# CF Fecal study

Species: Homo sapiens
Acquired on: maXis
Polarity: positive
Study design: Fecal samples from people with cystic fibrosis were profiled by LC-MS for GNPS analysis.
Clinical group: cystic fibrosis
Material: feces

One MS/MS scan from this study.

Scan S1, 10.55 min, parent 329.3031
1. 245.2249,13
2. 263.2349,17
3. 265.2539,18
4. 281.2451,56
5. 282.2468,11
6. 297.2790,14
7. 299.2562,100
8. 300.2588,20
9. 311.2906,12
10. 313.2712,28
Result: Mass differences fit H2O to 311.2906. Tentative formulas, best first: C20H41O3+, score 0.78. Top candidate: [M+H]+ of C20H40O3. Under C20H41O3+: peaks explained: 313.2712 C19H37O3+, 311.2906 C20H39O2+, 299.2562 C18H35O3+, 297.2790 C19H37O2+, 281.2451 C18H33O2+, 263.2349 C18H31O+, 245.2249 C18H29+. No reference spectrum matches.
